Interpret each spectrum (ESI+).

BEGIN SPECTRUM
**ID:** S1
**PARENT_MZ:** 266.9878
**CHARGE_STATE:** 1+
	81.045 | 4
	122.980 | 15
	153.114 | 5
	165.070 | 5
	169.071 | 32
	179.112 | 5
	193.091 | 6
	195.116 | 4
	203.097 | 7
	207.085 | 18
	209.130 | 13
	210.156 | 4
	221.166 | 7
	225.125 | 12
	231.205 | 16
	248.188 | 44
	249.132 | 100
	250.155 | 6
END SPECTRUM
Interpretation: Reads as inorganic or metal-containing ion. A better scan would help confirm this. tR 67.4 min.

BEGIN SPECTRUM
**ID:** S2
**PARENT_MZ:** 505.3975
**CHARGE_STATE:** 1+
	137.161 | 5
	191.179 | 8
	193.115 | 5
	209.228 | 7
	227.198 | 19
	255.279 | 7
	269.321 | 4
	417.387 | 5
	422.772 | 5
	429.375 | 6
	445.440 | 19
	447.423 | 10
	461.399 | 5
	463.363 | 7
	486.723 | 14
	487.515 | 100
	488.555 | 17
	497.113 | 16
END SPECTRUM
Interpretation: Best ion formula, uncertain: C30H53N2O4+. A better scan would help confirm this. tR 67.3 min.

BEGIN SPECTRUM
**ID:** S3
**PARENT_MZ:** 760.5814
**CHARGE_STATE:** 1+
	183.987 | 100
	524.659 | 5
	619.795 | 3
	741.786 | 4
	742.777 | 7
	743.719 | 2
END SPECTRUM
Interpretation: Ion formula C42H83NO8P+; adduct and structure open. tR 67.5 min.

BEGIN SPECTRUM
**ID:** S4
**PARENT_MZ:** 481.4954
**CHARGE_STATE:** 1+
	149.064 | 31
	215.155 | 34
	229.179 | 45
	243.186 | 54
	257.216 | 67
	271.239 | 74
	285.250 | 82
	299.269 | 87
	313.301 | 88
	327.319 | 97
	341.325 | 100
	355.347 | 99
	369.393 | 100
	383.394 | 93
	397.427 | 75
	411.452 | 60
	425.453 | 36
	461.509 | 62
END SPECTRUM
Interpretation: Best ion formula, uncertain: C32H65O2+. A better scan would help confirm this. Much of the strong signal is not assigned to this ion. tR 67.5 min.

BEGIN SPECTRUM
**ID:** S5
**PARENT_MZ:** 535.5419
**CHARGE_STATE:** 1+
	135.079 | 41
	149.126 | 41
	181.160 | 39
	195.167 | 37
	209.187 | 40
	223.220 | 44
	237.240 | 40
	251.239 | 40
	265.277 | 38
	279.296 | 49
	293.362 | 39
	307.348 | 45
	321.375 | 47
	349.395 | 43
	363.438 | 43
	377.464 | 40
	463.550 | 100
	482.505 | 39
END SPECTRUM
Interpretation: Reads as inorganic or metal-containing ion. A better scan would help confirm this. tR 67.4 min.

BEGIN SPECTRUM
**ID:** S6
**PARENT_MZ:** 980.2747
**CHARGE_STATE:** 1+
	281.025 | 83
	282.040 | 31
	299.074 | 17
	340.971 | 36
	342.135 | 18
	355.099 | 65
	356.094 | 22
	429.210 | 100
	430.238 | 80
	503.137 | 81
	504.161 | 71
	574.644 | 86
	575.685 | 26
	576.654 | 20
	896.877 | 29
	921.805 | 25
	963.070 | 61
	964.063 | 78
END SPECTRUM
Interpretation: Reads as siloxane background ion. A better scan would help confirm this. tR 67.6 min.

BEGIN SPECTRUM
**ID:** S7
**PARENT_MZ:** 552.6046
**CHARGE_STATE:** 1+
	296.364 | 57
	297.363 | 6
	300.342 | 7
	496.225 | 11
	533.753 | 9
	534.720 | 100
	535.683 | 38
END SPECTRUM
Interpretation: Reads as inorganic or metal-containing ion. A better scan would help confirm this. tR 67.3 min.

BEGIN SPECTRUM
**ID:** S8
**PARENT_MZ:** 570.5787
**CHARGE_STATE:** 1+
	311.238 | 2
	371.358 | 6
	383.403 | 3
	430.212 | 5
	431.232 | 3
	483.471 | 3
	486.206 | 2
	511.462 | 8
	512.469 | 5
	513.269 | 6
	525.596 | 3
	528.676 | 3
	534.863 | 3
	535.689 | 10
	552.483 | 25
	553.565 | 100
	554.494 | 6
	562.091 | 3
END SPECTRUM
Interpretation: Best ion formula, uncertain: C36H76NO3+. A better scan would help confirm this. Much of the strong signal is not assigned to this ion. tR 67.5 min.

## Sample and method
Species: Homo sapiens
MS platform: LTQ Orbitrap Velos
Time: 7 hours
Treatment: icMERS-CoV infection
Method: lipidomics, positive mode
Material: Calu-3 2B4 cells
Title: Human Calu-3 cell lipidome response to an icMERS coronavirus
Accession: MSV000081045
